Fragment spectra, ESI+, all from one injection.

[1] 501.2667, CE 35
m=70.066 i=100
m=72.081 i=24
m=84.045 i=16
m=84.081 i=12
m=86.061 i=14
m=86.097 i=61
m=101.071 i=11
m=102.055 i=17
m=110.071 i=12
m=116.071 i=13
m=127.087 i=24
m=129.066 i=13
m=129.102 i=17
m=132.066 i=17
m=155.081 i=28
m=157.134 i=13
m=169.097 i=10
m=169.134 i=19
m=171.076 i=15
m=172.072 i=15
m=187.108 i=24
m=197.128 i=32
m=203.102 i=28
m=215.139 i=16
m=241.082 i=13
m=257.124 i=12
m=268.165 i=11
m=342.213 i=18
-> Best ion formula, uncertain: C21H37N6O8+. The call may need more than this one scan. Retention 129 s.
Peaks:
- 70.066 C4H8N+
- 72.081 C4H10N+
- 84.045 C4H6NO+
- 84.081 C5H10N+
- 86.061 C4H8NO+
- 86.097 C5H12N+
- 101.071 C4H9N2O+
- 102.055 C4H8NO2+
- 110.071 C5H8N3+
- 116.071 C5H10NO2+
- 127.087 C6H11N2O+
- 129.066 C5H9N2O2+
- 129.102 C6H13N2O+
- 132.066 C5H10NO3+
- 155.081 C7H11N2O2+
- 157.134 C8H17N2O+
- 169.097 C8H13N2O2+
- 169.134 C9H17N2O+
- 171.076 C7H11N2O3+
- 172.072 C6H10N3O3+
- 187.108 C8H15N2O3+
- 197.128 C10H17N2O2+
- 203.102 C8H15N2O4+
- 215.139 C10H19N2O3+
- 241.082 C10H13N2O5+
- 257.124 C9H21O8+
- 268.165 C11H20N6O2+•

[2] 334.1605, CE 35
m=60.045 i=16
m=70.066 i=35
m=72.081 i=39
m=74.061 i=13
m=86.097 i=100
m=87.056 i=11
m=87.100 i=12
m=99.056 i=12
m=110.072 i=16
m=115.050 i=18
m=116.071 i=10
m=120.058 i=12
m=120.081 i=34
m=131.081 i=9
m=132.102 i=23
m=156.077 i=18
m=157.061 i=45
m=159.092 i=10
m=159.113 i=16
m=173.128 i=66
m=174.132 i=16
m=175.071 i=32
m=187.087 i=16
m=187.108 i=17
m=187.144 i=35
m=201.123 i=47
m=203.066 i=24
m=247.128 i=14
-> C13H24N3O7+; most likely C13H23N3O7 as [M+H]+. No structure assigned. Retention 130 s.
Peaks:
- 60.045 C2H6NO+
- 70.066 C4H8N+
- 72.081 C4H10N+
- 74.061 C3H8NO+
- 86.097 C5H12N+
- 87.056 C3H7N2O+
- 99.056 C4H7N2O+
- 110.072 C5H8N3+
- 115.050 C4H7N2O2+
- 116.071 C5H10NO2+
- 120.058 C8H8O+•
- 120.081 C8H10N+
- 131.081 C5H11N2O2+
- 132.102 C6H14NO2+
- 156.077 C6H10N3O2+
- 157.061 C6H9N2O3+
- 159.092 C10H11N2+
- 159.113 C7H15N2O2+
- 173.128 C8H17N2O2+
- 175.071 C6H11N2O4+
- 187.087 C11H11N2O+
- 187.108 C8H15N2O3+
- 187.144 C9H19N2O2+
- 201.123 C9H17N2O3+
- 203.066 C7H11N2O5+
Ranked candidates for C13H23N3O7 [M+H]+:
- Ser-Asp-Ile, CCC(C)C(NC(=O)C(CC(=O)O)NC(=O)C(N)CO)C(=O)O: 0.13
- other: 0.87

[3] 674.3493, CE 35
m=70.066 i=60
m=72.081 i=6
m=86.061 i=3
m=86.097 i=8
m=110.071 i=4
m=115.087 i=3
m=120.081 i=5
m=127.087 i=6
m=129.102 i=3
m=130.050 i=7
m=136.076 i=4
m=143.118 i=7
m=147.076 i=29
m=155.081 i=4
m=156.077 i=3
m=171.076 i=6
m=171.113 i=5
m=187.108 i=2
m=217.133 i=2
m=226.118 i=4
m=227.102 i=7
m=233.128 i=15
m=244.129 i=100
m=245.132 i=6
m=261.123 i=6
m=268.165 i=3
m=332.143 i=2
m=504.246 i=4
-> Tentatively CC(N)C(=O)NC(C(=O)N1CCCC1C(=O)NC(Cc1ccc(O)cc1)C(=O)N1CCCC1C(=O)NC(CCC(N)=O)C(=O)O)C(C)C or a related isomer (C32H47N7O9, [M+H]+). Retention 131 s.
Peaks:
- 70.066 C4H8N+
- 72.081 C4H10N+
- 86.097 C5H12N+
- 120.081 C8H10N+
- 127.087 C6H11N2O+
- 130.050 C5H8NO3+
- 143.118 C7H15N2O+
- 147.076 C5H11N2O3+
- 155.081 C7H11N2O2+
- 171.076 C7H11N2O3+
- 171.113 C8H15N2O2+
- 227.102 C10H15N2O4+
- 233.128 C13H17N2O2+
- 244.129 C10H18N3O4+
- 261.123 C14H17N2O3+
- 504.246 C24H34N5O7+
Ranked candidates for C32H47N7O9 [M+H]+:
- CC(N)C(=O)NC(C(=O)N1CCCC1C(=O)NC(Cc1ccc(O)cc1)C(=O)N1CCCC1C(=O)NC(CCC(N)=O)C(=O)O)C(C)C: 0.55
- other: 0.45

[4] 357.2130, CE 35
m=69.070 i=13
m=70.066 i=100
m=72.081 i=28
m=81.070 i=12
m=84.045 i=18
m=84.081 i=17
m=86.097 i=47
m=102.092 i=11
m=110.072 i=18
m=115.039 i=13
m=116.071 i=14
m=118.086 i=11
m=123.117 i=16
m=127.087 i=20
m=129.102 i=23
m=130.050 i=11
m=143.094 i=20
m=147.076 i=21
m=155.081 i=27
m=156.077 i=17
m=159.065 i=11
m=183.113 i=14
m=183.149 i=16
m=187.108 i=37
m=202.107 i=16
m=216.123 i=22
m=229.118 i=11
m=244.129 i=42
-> Best ion formula, uncertain: C16H29N4O5+. The spectrum may be mixed. Retention 131 s.
Peaks:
- 69.070 C5H9+
- 70.066 C4H8N+
- 72.081 C4H10N+
- 81.070 C6H9+
- 84.045 C4H6NO+
- 84.081 C5H10N+
- 86.097 C5H12N+
- 102.092 C5H12NO+
- 110.072 C5H8N3+
- 115.039 C5H7O3+
- 116.071 C5H10NO2+
- 118.086 C5H12NO2+
- 123.117 C9H15+
- 127.087 C6H11N2O+
- 129.102 C6H13N2O+
- 130.050 C5H8NO3+
- 147.076 C5H11N2O3+
- 155.081 C7H11N2O2+
- 156.077 C6H10N3O2+
- 159.065 C7H11O4+
- 183.113 C9H15N2O2+
- 183.149 C10H19N2O+
- 187.108 C8H15N2O3+
- 202.107 C9H16NO4+
- 216.123 C10H18NO4+
- 244.129 C10H18N3O4+
Ranked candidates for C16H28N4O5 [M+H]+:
- Ile-Pro-Gln, CCC(C)C(N)C(=O)N1CCCC1C(=O)NC(CCC(N)=O)C(=O)O: 0.06
- Pro-Ile-Gln, CCC(C)C(NC(=O)C1CCCN1)C(=O)NC(CCC(N)=O)C(=O)O: 0.04
- other: 0.90

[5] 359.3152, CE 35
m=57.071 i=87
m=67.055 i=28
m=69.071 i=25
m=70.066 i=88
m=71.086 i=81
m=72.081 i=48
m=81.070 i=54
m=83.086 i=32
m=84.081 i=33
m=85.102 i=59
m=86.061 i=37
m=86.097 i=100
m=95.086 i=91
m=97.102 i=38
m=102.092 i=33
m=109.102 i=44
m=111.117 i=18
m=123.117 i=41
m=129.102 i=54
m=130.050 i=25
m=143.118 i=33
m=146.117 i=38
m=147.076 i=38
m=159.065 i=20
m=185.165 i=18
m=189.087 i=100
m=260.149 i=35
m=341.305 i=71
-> Neutral losses: H2O to 341.305. Low-mass fragments fit 147.076 C5H11N2O3+, 143.118 C7H15N2O+, 130.050 C5H8NO3+, 129.102 C6H13N2O+, 123.117 C9H15+, 111.117 C8H15+, 109.102 C8H13+, 102.092 C5H12NO+, 97.102 C7H13+, 95.086 C7H11+, 86.097 C5H12N+, 86.061 C4H8NO+, 85.102 C6H13+, 84.081 C5H10N+, 83.086 C6H11+, 81.070 C6H9+, 72.081 C4H10N+, 71.086 C5H11+, 70.066 C4H8N+, 69.071 C5H9+, 67.055 C5H7+, 57.071 C4H9+. No confident formula. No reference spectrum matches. The spectrum may be mixed. Retention 132 s.

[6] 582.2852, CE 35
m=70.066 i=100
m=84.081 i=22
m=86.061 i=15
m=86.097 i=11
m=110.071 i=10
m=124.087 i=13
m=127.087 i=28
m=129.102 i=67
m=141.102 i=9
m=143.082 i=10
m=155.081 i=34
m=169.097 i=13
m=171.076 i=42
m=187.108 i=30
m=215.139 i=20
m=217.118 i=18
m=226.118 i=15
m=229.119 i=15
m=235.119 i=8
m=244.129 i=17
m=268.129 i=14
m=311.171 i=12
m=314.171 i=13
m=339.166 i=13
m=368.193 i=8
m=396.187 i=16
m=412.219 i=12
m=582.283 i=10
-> Low-mass fragments fit 171.076 C7H11N2O3+, 143.082 C6H11N2O2+, 141.102 C7H13N2O+, 129.102 C6H13N2O+, 127.087 C6H11N2O+, 124.087 C6H10N3+, 110.071 C5H8N3+, 86.097 C5H12N+, 86.061 C4H8NO+, 84.081 C5H10N+, 70.066 C4H8N+. No confident formula. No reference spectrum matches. Retention 133 s.

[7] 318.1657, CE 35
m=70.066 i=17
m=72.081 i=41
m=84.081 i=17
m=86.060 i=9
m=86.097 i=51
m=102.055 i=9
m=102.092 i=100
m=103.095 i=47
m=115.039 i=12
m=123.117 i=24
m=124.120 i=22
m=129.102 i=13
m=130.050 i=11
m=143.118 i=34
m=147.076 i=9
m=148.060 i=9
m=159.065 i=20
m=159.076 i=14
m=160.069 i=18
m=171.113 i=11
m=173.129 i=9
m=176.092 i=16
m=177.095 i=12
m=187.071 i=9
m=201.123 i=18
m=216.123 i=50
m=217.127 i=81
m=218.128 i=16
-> C13H24N3O6+; most likely C13H23N3O6 as [M+H]+. No structure assigned. The call may need more than this one scan. The spectrum may be mixed. Retention 133 s.
Peaks:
- 70.066 C4H8N+
- 72.081 C4H10N+
- 84.081 C5H10N+
- 86.060 C4H8NO+
- 86.097 C5H12N+
- 102.055 C4H8NO2+
- 102.092 C5H12NO+
- 115.039 C5H7O3+
- 123.117 C9H15+
- 129.102 C6H13N2O+
- 130.050 C5H8NO3+
- 143.118 C7H15N2O+
- 147.076 C5H11N2O3+
- 148.060 C5H10NO4+
- 159.065 C7H11O4+
- 159.076 C6H11N2O3+
- 171.113 C8H15N2O2+
- 173.129 C8H17N2O2+
- 176.092 C7H14NO4+
- 187.071 C7H11N2O4+
- 201.123 C9H17N2O3+
- 216.123 C10H18NO4+

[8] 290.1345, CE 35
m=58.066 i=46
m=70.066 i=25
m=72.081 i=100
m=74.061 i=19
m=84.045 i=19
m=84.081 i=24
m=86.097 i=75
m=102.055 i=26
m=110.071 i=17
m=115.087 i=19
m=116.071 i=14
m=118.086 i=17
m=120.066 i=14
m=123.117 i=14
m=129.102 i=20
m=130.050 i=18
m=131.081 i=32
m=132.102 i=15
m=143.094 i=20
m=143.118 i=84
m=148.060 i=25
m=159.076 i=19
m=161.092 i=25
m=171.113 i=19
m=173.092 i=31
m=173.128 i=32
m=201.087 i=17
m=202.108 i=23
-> Best ion formula, uncertain: C11H20N3O6+. The call may need more than this one scan. The spectrum may be mixed. Retention 134 s.
Peaks:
- 58.066 C3H8N+
- 70.066 C4H8N+
- 72.081 C4H10N+
- 74.061 C3H8NO+
- 84.045 C4H6NO+
- 84.081 C5H10N+
- 86.097 C5H12N+
- 102.055 C4H8NO2+
- 110.071 C5H8N3+
- 115.087 C5H11N2O+
- 116.071 C5H10NO2+
- 118.086 C5H12NO2+
- 120.066 C4H10NO3+
- 123.117 C9H15+
- 129.102 C6H13N2O+
- 130.050 C5H8NO3+
- 131.081 C5H11N2O2+
- 132.102 C6H14NO2+
- 143.118 C7H15N2O+
- 148.060 C5H10NO4+
- 159.076 C6H11N2O3+
- 161.092 C6H13N2O3+
- 171.113 C8H15N2O2+
- 173.092 C7H13N2O3+
- 173.128 C8H17N2O2+
- 201.087 C8H13N2O4+
- 202.108 C9H16NO4+
Ranked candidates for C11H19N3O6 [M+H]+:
- Val-Gly-Asp, CC(C)C(N)C(=O)NCC(=O)NC(CC(=O)O)C(=O)O: 0.36
- other: 0.64

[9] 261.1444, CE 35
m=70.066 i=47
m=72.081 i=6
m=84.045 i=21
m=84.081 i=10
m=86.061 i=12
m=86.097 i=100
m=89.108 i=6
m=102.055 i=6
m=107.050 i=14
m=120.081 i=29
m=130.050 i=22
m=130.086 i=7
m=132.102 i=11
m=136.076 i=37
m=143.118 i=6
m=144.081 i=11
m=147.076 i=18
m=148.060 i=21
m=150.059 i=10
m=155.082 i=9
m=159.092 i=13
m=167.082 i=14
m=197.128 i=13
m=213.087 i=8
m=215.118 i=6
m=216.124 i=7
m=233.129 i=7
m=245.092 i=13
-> Tentatively Leu-Glu, CC(C)CC(N)C(=O)NC(CCC(=O)O)C(=O)O or a related isomer (C11H20N2O5, [M+H]+). The spectrum may be mixed. Retention 136 s.
Peaks:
- 70.066 C4H8N+
- 72.081 C4H10N+
- 84.045 C4H6NO+
- 84.081 C5H10N+
- 86.061 C4H8NO+
- 86.097 C5H12N+
- 89.108 C4H13N2+
- 102.055 C4H8NO2+
- 107.050 C7H7O+
- 120.081 C8H10N+
- 130.050 C5H8NO3+
- 130.086 C6H12NO2+
- 132.102 C6H14NO2+
- 136.076 C8H10NO+
- 143.118 C7H15N2O+
- 144.081 C10H10N+
- 147.076 C5H11N2O3+
- 148.060 C5H10NO4+
- 155.082 C7H11N2O2+
- 159.092 C10H11N2+
- 167.082 C8H11N2O2+
- 197.128 C10H17N2O2+
- 213.087 C9H13N2O4+
- 216.124 C10H18NO4+

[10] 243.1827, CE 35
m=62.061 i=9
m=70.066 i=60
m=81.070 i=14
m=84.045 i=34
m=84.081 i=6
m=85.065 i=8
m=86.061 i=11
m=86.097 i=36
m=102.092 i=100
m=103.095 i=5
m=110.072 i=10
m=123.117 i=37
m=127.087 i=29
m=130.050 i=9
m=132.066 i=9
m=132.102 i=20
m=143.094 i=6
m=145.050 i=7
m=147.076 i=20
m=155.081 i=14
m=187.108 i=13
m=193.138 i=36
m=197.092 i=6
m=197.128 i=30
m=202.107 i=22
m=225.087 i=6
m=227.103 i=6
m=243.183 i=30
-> Likely multiply charged ion. Another ion of the same compound would help confirm this. Retention 137 s.

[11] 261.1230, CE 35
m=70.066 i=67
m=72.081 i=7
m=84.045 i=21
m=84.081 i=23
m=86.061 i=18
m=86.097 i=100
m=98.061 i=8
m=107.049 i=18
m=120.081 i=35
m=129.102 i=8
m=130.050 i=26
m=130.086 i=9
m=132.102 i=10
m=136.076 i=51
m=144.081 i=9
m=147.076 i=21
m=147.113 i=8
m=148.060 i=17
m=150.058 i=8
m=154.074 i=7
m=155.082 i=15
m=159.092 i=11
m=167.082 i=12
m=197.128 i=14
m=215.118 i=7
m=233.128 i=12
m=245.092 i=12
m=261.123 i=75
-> Likely cyclo(tyrosyl-prolyl), O=C1NC(Cc2ccc(O)cc2)C(=O)N2CCCC12 or a close isomer (C14H16N2O3, [M+H]+). Class: Carboxylic acids and derivatives. The spectrum may be mixed. Retention 137 s.
Peaks:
- 70.066 C4H8N+
- 72.081 C4H10N+
- 84.045 C4H6NO+
- 84.081 C5H10N+
- 86.061 C4H8NO+
- 86.097 C5H12N+
- 98.061 C5H8NO+
- 107.049 C7H7O+
- 120.081 C8H10N+
- 129.102 C6H13N2O+
- 130.050 C5H8NO3+
- 130.086 C6H12NO2+
- 136.076 C8H10NO+
- 144.081 C10H10N+
- 147.076 C5H11N2O3+
- 155.082 C7H11N2O2+
- 159.092 C10H11N2+
- 167.082 C8H11N2O2+
- 215.118 C13H15N2O+
- 233.128 C13H17N2O2+
- 245.092 C13H13N2O3+
- 261.123 precursor
Ranked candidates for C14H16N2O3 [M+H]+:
- cyclo(tyrosyl-prolyl), O=C1NC(Cc2ccc(O)cc2)C(=O)N2CCCC12: 0.82
- O=C1NC2CCCN(C2=O)C1Cc1ccc(O)cc1: 0.04
- other: 0.14

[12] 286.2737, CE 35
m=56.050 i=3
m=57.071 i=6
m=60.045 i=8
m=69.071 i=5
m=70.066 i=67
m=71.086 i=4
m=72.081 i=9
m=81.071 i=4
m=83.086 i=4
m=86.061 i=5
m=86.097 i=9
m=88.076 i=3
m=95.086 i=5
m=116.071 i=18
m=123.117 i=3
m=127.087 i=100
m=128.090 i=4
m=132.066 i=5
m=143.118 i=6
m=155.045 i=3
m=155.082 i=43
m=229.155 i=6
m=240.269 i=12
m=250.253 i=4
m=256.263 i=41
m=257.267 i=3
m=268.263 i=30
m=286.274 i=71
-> The ion is C17H36NO2+. The spectrum may be mixed. Retention 138 s.
Peaks:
- 57.071 C4H9+
- 60.045 C2H6NO+
- 69.071 C5H9+
- 70.066 C4H8N+
- 71.086 C5H11+
- 72.081 C4H10N+
- 86.061 C4H8NO+
- 86.097 C5H12N+
- 95.086 C7H11+
- 116.071 C5H10NO2+
- 240.269 C16H34N+
- 256.263 C16H34NO+
- 268.263 C17H34NO+
- 286.274 precursor

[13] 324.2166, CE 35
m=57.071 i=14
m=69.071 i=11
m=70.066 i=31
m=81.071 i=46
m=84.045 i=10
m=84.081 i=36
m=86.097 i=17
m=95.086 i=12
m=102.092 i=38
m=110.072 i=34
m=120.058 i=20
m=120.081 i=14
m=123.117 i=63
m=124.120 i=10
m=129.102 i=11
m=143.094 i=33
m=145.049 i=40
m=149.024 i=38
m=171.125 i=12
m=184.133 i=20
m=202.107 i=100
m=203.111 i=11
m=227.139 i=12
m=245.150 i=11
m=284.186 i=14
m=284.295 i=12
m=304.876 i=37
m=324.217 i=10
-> Best ion formula, uncertain: C18H30NO4+. Retention 138 s.
Peaks:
- 57.071 C4H9+
- 69.071 C5H9+
- 70.066 C4H8N+
- 81.071 C6H9+
- 84.045 C4H6NO+
- 84.081 C5H10N+
- 86.097 C5H12N+
- 95.086 C7H11+
- 102.092 C5H12NO+
- 120.058 C8H8O+•
- 120.081 C8H10N+
- 123.117 C9H15+
- 145.049 C6H9O4+
- 149.024 C8H5O3+
- 184.133 C10H18NO2+
- 202.107 C9H16NO4+
- 284.186 C15H26NO4+
- 324.217 precursor

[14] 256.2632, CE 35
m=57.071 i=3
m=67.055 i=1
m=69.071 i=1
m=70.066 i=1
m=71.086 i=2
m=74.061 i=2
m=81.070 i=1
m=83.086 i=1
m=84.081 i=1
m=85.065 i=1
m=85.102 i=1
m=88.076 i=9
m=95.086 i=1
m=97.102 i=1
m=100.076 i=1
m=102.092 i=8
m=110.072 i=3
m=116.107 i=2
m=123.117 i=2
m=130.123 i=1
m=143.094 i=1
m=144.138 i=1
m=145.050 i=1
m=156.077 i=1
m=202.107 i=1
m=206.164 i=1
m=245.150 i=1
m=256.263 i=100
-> Likely Palmitamide, CCCCCCCCCCCCCCCC(N)=O or a close isomer (C16H33NO, [M+H]+). Retention 138 s.
Peaks:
- 57.071 C4H9+
- 67.055 C5H7+
- 69.071 C5H9+
- 70.066 C4H8N+
- 71.086 C5H11+
- 74.061 C3H8NO+
- 81.070 C6H9+
- 83.086 C6H11+
- 84.081 C5H10N+
- 85.065 C5H9O+
- 85.102 C6H13+
- 88.076 C4H10NO+
- 95.086 C7H11+
- 97.102 C7H13+
- 100.076 C5H10NO+
- 102.092 C5H12NO+
- 116.107 C6H14NO+
- 123.117 C9H15+
- 130.123 C7H16NO+
- 144.138 C8H18NO+
- 256.263 precursor
Ranked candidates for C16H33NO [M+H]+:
- Palmitamide, CCCCCCCCCCCCCCCC(N)=O: 0.85
- other: 0.15

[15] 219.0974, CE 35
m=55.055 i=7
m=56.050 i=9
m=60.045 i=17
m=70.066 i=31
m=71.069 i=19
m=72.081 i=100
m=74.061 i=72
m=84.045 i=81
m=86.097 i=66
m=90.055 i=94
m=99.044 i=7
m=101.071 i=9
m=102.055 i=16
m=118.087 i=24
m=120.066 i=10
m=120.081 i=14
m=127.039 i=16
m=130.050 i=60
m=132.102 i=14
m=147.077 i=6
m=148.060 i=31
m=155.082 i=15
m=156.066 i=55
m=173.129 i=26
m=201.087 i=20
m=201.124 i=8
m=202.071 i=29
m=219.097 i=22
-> C8H15N2O5+; most likely C8H14N2O5 as [M+H]+. No structure assigned. This scan alone may not settle the call. Retention 139 s.
Peaks:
- 55.055 C4H7+
- 56.050 C3H6N+
- 60.045 C2H6NO+
- 70.066 C4H8N+
- 72.081 C4H10N+
- 74.061 C3H8NO+
- 84.045 C4H6NO+
- 86.097 C5H12N+
- 90.055 C3H8NO2+
- 99.044 C5H7O2+
- 101.071 C4H9N2O+
- 102.055 C4H8NO2+
- 118.087 C5H12NO2+
- 120.066 C4H10NO3+
- 127.039 C6H7O3+
- 130.050 C5H8NO3+
- 132.102 C6H14NO2+
- 147.077 C5H11N2O3+
- 148.060 C5H10NO4+
- 155.082 C7H11N2O2+
- 156.066 C7H10NO3+
- 201.087 C8H13N2O4+
- 202.071 C8H12NO5+
- 219.097 precursor
Ranked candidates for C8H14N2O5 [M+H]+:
- CC(NC(=O)CCC(N)C(=O)O)C(=O)O: 0.18
- other: 0.82

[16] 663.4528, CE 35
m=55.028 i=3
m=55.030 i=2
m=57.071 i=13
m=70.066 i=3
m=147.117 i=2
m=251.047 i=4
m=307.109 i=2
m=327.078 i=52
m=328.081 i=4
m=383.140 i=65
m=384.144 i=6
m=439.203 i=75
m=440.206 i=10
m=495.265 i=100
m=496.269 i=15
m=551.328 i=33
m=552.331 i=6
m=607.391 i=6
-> Likely Tris(2,4-di-tert-butylphenyl)phosphate, CC(C)(C)c1ccc(OP(=O)(Oc2ccc(C(C)(C)C)cc2C(C)(C)C)Oc2ccc(C(C)(C)C)cc2C(C)(C)C)c(C(C)(C)C)c1 or a close isomer (C42H63O4P, [M+H]+). Class: Organic phosphoric acids and derivatives. Retention 139 s.
Peaks:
- 57.071 C4H9+
- 251.047 C12H12O4P+
- 327.078 C18H16O4P+
- 383.140 C22H24O4P+
- 439.203 C26H32O4P+
- 495.265 C30H40O4P+
- 551.328 C34H48O4P+
- 607.391 C38H56O4P+
Ranked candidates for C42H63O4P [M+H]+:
- Tris(2,4-di-tert-butylphenyl)phosphate, CC(C)(C)c1ccc(OP(=O)(Oc2ccc(C(C)(C)C)cc2C(C)(C)C)Oc2ccc(C(C)(C)C)cc2C(C)(C)C)c(C(C)(C)C)c1: 0.38
- tris(3,5-ditert-butylphenyl) phosphate, CC(C)(C)c1cc(OP(=O)(Oc2cc(C(C)(C)C)cc(C(C)(C)C)c2)Oc2cc(C(C)(C)C)cc(C(C)(C)C)c2)cc(C(C)(C)C)c1: 0.05
- tris[2-(2,4,4-trimethylpentan-2-yl)phenyl] phosphate, CC(C)(C)CC(C)(C)c1ccccc1OP(=O)(Oc1ccccc1C(C)(C)CC(C)(C)C)Oc1ccccc1C(C)(C)CC(C)(C)C: 0.05
- other: 0.52

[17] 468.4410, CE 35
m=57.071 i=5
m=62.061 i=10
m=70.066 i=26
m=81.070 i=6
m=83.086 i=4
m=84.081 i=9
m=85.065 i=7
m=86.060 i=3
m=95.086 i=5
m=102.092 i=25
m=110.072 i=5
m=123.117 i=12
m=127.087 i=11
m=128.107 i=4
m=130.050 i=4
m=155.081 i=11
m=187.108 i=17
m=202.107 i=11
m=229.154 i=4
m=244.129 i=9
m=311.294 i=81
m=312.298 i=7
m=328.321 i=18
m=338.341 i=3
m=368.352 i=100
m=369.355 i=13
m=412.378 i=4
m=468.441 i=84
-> Tentatively CCCCCCCCCCCCCCCCCC(=O)OCCN1C(C)(C)CC(O)CC1(C)C or a related isomer (C29H57NO3, [M+H]+). Retention 140 s.
Peaks:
- 57.071 C4H9+
- 62.061 C2H8NO+
- 70.066 C4H8N+
- 81.070 C6H9+
- 83.086 C6H11+
- 84.081 C5H10N+
- 85.065 C5H9O+
- 95.086 C7H11+
- 102.092 C5H12NO+
- 123.117 C9H15+
- 130.050 C5H8NO3+
- 311.294 C20H39O2+
- 328.321 C20H42NO2+
- 368.352 C23H46NO2+
- 468.441 precursor
Ranked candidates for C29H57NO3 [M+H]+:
- CCCCCCCCCCCCCCCCCC(=O)OCCN1C(C)(C)CC(O)CC1(C)C: 0.65
- other: 0.35

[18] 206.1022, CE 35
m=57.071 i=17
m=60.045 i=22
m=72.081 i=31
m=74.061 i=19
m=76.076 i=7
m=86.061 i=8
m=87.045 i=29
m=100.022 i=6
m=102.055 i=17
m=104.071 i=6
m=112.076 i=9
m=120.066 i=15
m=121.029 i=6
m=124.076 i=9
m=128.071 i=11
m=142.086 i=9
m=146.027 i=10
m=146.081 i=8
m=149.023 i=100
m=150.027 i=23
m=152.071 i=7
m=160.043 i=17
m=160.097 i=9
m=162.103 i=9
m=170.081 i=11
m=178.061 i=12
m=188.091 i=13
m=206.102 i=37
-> C8H16NO5+; most likely C8H15NO5 as [M+H]+. No structure assigned. Retention 141 s.
Peaks:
- 57.071 C4H9+
- 60.045 C2H6NO+
- 72.081 C4H10N+
- 74.061 C3H8NO+
- 76.076 C3H10NO+
- 86.061 C4H8NO+
- 87.045 C4H7O2+
- 102.055 C4H8NO2+
- 104.071 C4H10NO2+
- 112.076 C6H10NO+
- 120.066 C4H10NO3+
- 121.029 C7H5O2+
- 124.076 C7H10NO+
- 128.071 C6H10NO2+
- 142.086 C7H12NO2+
- 146.081 C6H12NO3+
- 152.071 C8H10NO2+
- 160.097 C7H14NO3+
- 170.081 C8H12NO3+
- 188.091 C8H14NO4+
- 206.102 precursor

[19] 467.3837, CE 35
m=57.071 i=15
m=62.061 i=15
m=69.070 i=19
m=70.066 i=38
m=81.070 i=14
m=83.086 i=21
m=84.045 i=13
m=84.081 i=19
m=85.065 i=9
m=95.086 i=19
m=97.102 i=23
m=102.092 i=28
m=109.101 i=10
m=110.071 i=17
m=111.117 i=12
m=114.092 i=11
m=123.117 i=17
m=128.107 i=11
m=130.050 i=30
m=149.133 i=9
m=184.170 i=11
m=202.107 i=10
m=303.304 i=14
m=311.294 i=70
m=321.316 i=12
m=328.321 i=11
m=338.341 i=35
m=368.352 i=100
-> Best ion formula, uncertain: C27H51N2O4+. Retention 141 s.
Peaks:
- 57.071 C4H9+
- 62.061 C2H8NO+
- 69.070 C5H9+
- 70.066 C4H8N+
- 81.070 C6H9+
- 83.086 C6H11+
- 84.045 C4H6NO+
- 84.081 C5H10N+
- 85.065 C5H9O+
- 95.086 C7H11+
- 97.102 C7H13+
- 102.092 C5H12NO+
- 109.101 C8H13+
- 111.117 C8H15+
- 114.092 C6H12NO+
- 123.117 C9H15+
- 128.107 C7H14NO+
- 130.050 C5H8NO3+
- 149.133 C11H17+
- 184.170 C11H22NO+
- 202.107 C9H16NO4+
- 303.304 C22H39+
- 311.294 C20H39O2+
- 321.316 C22H41O+
- 328.321 C20H42NO2+
- 338.341 C22H44NO+
- 368.352 C23H46NO2+

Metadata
Organism or sample type: Bacteroides fragilis
Mass spectrometer: Thermo Q-Exactive HF
Preparation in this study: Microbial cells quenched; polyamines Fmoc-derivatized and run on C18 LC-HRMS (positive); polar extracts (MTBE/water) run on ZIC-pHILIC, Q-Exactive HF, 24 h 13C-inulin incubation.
Time: 24 h
Treatment: 13C-labelled inulin tracer
Strain: ATCC 25285
Material: microbial cells
Method: HILIC-HRMS
Dataset: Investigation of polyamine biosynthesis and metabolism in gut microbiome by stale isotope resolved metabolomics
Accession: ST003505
